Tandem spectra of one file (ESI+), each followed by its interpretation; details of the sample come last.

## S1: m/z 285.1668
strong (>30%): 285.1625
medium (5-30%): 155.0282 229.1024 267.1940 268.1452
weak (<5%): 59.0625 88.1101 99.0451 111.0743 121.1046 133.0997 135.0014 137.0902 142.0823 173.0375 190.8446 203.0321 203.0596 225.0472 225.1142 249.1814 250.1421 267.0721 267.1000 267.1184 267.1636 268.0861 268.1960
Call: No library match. No formula scored well. Precursor loses C4H8 to 229.1024. Small ions: 99.0451 C5H7O2+. RT = 0.4 min

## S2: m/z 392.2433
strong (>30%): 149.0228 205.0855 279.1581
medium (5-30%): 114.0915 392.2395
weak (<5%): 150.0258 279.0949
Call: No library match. Ranked ion formulas (unconfirmed): C22H34NO5+ (score 0.62, explains 90%). Assuming C22H34NO5+: fragment formulas: 279.1581 C16H23O4+, 205.0855 C12H13O3+, 149.0228 C8H5O3+, 114.0915 C6H12NO+. RT = 0.5 min

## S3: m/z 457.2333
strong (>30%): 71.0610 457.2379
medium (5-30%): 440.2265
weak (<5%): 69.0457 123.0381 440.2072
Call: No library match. Ranked ion formulas (unconfirmed): C25H33N2O6+ (score 0.75, explains 83%); C29H33N2OS+ (score 0.11, explains 83%). Assuming C25H33N2O6+: main product ions: 440.2072 C25H30NO6+, 71.0610 C3H7N2+, 69.0457 C3H5N2+. Precursor loses NH3 to 440.2072. RT = 0.6 min

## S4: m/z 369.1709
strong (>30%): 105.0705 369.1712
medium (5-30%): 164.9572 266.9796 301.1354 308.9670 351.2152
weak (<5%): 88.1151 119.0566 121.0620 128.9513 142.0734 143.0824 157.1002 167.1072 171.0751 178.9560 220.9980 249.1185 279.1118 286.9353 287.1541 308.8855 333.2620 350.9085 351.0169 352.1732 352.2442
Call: Tentative composition C22H25O5+. This ion alone may not settle the call. RT = 0.6 min

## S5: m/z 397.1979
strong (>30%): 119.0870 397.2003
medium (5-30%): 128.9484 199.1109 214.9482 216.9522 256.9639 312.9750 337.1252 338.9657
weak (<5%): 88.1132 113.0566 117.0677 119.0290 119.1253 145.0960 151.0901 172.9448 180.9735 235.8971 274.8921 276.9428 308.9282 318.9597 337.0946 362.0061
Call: Ion formula C24H29O5+; adduct and structure open. This scan alone may not settle the call. RT = 0.7 min

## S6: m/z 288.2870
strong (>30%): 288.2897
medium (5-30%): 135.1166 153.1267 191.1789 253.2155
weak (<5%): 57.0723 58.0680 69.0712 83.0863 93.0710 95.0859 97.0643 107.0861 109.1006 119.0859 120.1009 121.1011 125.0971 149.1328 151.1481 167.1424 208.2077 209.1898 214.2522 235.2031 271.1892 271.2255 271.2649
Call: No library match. Ranked ion formulas (unconfirmed): C17H38NO2+ (score 0.17, explains 71%). Small ions: 120.1009 C5H14NO2+, 83.0863 C6H11+, 69.0712 C5H9+. RT = 0.8 min

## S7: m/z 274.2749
strong (>30%): 274.2739 [C16H36NO2+ (precursor)]
medium (5-30%): 212.2369 [C14H30N+ (C2H6O2 lost)] 215.1313
weak (<5%): 57.0702 88.1138 102.0921 117.0662 128.9521 131.0792 155.0917 173.1263 239.1196 239.1316 239.1556 239.2091 256.2525 256.2627 [C16H34NO+ (H2O lost)] 257.1304 257.1519 257.2232
Call: Likely formula C16H35NO2 ([M+H]+, ion C16H36NO2+). (p = 0.81). RT = 0.9 min

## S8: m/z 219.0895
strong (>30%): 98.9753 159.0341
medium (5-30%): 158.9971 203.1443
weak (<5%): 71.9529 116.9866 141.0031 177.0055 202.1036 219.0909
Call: Reads as metal adduct ion. (p = 0.71). RT = 0.9 min

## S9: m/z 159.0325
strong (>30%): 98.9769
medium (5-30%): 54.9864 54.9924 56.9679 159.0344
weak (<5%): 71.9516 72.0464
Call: Reads as inorganic or metal-containing ion. (p = 0.80). RT = 1.0 min

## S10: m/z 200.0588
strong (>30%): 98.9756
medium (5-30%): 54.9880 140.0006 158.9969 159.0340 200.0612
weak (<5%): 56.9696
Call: Probably not a sample metabolite as such: calcium adduct ion, CaC7H14NO3+. (p = 0.58). RT = 1.0 min

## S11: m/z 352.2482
strong (>30%): 74.0979 [C4H12N+] 352.2478 [C20H34NO4+ (precursor)]
medium (5-30%): 335.2900
weak (<5%): 149.0274 149.0636 230.2431
Call: Ion formula C20H34NO4+; adduct and structure open. This scan alone may not settle the call. (p = 0.94). RT = 1.0 min

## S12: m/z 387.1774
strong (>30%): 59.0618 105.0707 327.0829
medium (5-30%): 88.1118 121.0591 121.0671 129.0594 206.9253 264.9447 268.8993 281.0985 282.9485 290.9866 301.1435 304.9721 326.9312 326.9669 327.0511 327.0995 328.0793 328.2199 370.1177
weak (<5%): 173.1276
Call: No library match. No formula scored well. Small ions: 88.1118 C5H14N+, 59.0618 C2H7N2+. RT = 1.0 min

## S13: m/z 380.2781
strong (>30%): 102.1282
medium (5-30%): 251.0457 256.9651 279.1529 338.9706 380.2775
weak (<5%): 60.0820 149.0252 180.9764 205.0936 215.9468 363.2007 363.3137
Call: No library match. Ranked ion formulas (unconfirmed): C22H38NO4+ (score 0.20, explains 34%). Small ions: 102.1282 C6H16N+. RT = 1.1 min

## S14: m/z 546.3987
strong (>30%): 529.3729 [C29H53O8+ (NH3 lost)] 546.3994 [C29H56NO8+ (precursor)]
medium (5-30%): 133.0856 291.2284 403.2365 529.2585
weak (<5%): 89.0588 105.0703 [C8H9+] 121.0644 [C8H9O+] 147.0804 165.0927 177.1089 185.0989 247.2007 247.2164 335.2611 407.1893 409.2064 511.2763
Call: Tentative composition C29H56NO8+. This scan alone may not settle the call. (p = 0.73). RT = 1.4 min.
Structure candidates for C29H52O8 [M+NH4]+, most likely first: 13% CCCCCCCCCc1ccc(OCCOCCOCCOCCOCCOCCOCCO)cc1; 3% CCCCCCC(C)(C)c1ccc(OCCOCCOCCOCCOCCOCCOCCO)cc1; 84% other

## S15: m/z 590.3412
strong (>30%): 590.3458 [C27H54NNaO9P+ (precursor)]
medium (5-30%): 88.1125 [C5H14N+] 573.4004
weak (<5%): 133.0867 [C6H13O3+] 291.2369 427.3029 447.2578 493.3949 510.4208 510.4409 530.1761 530.2029 532.3350
Call: Tentative composition C27H54NNaO9P+. This ion alone may not settle the call. (p = 0.53). RT = 1.7 min

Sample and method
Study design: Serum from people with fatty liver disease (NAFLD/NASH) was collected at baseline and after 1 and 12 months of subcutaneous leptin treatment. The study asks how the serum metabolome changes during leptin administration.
Run type: standard
Method: positive mode QTOF
Material: lipid standards
Study: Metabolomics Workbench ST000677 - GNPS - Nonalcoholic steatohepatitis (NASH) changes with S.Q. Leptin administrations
Tags: Metabolomics Workbench, ST000677, MS analysis
